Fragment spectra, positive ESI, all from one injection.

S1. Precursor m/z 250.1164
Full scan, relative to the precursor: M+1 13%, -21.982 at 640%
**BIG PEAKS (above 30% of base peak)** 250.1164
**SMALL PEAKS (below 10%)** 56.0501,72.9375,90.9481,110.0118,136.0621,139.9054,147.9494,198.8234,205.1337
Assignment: Composition C10H17N3NaO3+; not identified further. This ion alone may not settle the call. tR 50 s. Energy setting: 57.

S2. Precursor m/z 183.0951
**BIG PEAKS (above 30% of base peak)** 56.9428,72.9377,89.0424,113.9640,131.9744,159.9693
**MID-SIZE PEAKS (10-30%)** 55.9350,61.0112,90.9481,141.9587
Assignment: Reads as inorganic or metal-containing ion. The spectrum may be mixed. tR 54 s. Energy setting: 57.

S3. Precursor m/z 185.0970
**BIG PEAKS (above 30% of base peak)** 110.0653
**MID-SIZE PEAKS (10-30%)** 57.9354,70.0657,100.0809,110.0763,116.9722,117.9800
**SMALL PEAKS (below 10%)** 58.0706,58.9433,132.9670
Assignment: Mass differences fit C2H5NO2 to 110.0653. The spectrum may be mixed. tR 48 s. Energy setting: 57.

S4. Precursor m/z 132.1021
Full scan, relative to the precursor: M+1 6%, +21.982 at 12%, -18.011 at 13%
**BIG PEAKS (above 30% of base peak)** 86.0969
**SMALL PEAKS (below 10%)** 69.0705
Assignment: Ion C6H14NO2+, likely [M+H]+ of C6H13NO2; structure open. Likely class: Carboxylic acids and derivatives. tR 53 s. Energy setting: 57.
Peak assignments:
- m/z 69.0705 C5H9+ (CH5NO2 lost)
- m/z 86.0969 C5H12N+ (CH2O2 lost)
Chance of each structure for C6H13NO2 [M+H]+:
- Leucine, CC(C)CC(N)C(=O)O 0.17
- Isoleucine, CCC(C)C(N)C(=O)O 0.08
- Norleucine, CCCCC(N)C(=O)O 0.03
- something else 0.72

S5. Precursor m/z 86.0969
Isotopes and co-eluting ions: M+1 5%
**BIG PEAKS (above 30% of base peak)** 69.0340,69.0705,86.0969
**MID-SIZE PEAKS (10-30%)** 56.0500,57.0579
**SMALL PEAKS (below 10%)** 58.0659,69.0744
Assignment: Mass differences fit NH3 to 69.0705, C2H4 to 58.0659. Small ions: 69.0705 C5H9+, 56.0500 C3H6N+. tR 48 s. Energy setting: 57.

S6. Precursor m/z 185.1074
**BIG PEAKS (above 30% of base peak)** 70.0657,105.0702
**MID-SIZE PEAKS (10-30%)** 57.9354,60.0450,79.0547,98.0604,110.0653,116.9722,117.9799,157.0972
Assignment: Tentatively 1-[(3-methylphenyl)methyl]pyrazin-1-ium, Cc1cccc(C[n+]2ccncc2)c1 or a related isomer (C12H13N2, [M]+). The spectrum may be mixed. tR 51 s. Energy setting: 57.
Peak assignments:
- m/z 70.0657 C4H8N+ (C8H5N lost)
- m/z 79.0547 C6H7+ (C6H6N2 lost)
- m/z 105.0702 C8H9+ (C4H4N2 lost)
Chance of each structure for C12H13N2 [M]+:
- 1-[(3-methylphenyl)methyl]pyrazin-1-ium, Cc1cccc(C[n+]2ccncc2)c1 0.43
- 1-[(4-methylphenyl)methyl]pyrazin-1-ium, Cc1ccc(C[n+]2ccncc2)cc1 0.14
- 1-[(2-methylphenyl)methyl]pyrazin-1-ium, Cc1ccccc1C[n+]1ccncc1 0.07
- 1-(2-phenylethyl)pyrazin-1-ium, c1ccc(CC[n+]2ccncc2)cc1 0.04
- something else 0.32

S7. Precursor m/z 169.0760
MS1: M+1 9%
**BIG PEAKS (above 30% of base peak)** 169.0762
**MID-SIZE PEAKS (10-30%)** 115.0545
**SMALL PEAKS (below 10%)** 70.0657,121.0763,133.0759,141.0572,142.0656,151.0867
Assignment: Tentatively Norharman, c1ccc2c(c1)[nH]c1cnccc12 or a related isomer (C11H8N2, [M+H]+). tR 46 s. Energy setting: 57.
Peak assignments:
- m/z 115.0545 C9H7+ (C2H2N2 lost)
- m/z 142.0656 C10H8N+ (HCN lost)
- m/z 169.0762 C11H9N2+ precursor
Chance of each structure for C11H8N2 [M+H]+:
- Norharman, c1ccc2c(c1)[nH]c1cnccc12 0.38
- 5-Carboline, c1ccc2c(c1)[nH]c1ccncc12 0.04
- something else 0.58

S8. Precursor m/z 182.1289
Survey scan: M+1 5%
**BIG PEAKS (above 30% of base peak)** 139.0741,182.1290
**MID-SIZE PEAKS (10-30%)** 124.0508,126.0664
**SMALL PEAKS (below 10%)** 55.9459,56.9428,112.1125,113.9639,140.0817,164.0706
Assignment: Ion C9H16N3O+, likely [M+H]+ of C9H15N3O; structure open. tR 46 s. Energy setting: 57.
Peak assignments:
- m/z 112.1125 C7H14N+ (C2H2N2O lost)
- m/z 124.0508 C5H6N3O+ (C4H10 lost)
- m/z 126.0664 C5H8N3O+ (C4H8 lost)
- m/z 139.0741 C6H9N3O+•
- m/z 140.0817 C6H10N3O+ (C3H6 lost)
- m/z 182.1290 C9H16N3O+ precursor

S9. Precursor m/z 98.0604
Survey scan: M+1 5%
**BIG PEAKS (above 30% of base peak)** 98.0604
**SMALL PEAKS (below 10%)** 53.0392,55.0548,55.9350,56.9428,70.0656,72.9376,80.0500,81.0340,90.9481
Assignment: Composition C5H8NO+; not identified further. Possibly formed in the source. tR 45 s. Energy setting: 57.

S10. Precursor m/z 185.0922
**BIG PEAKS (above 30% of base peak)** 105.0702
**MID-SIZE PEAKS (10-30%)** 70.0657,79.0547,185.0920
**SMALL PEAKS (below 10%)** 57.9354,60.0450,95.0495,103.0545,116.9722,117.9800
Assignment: Composition C8H13N2O3+; not identified further. The spectrum may be mixed. tR 54 s. Energy setting: 57.

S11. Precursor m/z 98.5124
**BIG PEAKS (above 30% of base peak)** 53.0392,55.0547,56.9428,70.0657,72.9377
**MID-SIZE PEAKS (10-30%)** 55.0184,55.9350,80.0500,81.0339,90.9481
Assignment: No annotation. The spectrum may be mixed. tR 47 s. Energy setting: 57.

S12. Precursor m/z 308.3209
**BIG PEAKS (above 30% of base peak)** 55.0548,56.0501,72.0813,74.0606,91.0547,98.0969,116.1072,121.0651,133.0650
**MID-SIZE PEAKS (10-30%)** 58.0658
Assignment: Small ions: 98.0969 C6H12N+, 91.0547 C7H7+, 74.0606 C3H8NO+, 72.0813 C4H10N+, 55.0548 C4H7+. Possible markers: 91.0547 (benzyl or tropylium). The spectrum may be mixed. tR 56 s. Energy setting: 57.

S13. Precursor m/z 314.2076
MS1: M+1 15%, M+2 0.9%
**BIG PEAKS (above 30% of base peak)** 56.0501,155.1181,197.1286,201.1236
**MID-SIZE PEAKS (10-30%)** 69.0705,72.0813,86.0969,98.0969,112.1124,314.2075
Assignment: Ion C15H28N3O4+, likely [M+H]+ of C15H27N3O4; structure open. tR 47 s. Energy setting: 57.
Peak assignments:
- m/z 56.0501 C3H6N+
- m/z 69.0705 C5H9+
- m/z 72.0813 C4H10N+
- m/z 86.0969 C5H12N+
- m/z 98.0969 C6H12N+
- m/z 112.1124 C7H14N+
- m/z 155.1181 C8H15N2O+ (C7H13NO3 lost)
- m/z 197.1286 C10H17N2O2+ (C5H11NO2 lost)
- m/z 201.1236 C9H17N2O3+ (C6H11NO lost)
- m/z 314.2075 C15H28N3O4+ precursor

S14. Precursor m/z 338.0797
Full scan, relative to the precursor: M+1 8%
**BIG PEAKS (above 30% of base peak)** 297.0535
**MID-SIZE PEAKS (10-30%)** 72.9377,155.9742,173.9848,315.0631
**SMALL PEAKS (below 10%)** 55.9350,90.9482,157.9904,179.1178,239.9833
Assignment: Reads as iron adduct ion (FeC13H20N3O4+). tR 55 s. Energy setting: 57.

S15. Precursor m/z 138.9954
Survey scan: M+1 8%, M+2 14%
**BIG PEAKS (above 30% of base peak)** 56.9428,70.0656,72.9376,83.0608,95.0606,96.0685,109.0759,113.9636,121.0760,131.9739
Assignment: Reads as inorganic or metal-containing ion. tR 52 s. Energy setting: 57.

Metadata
Mass spectrometer: Thermo Q Exactive HF hybrid Orbitrap
Treatment: Betaxololhydrochloride
Material: bacterial growth medium
Dose: 20 µM
Medium: Brain Heart Infusion
Run type: medium control
This injection: sample source: bacterial growth media
Data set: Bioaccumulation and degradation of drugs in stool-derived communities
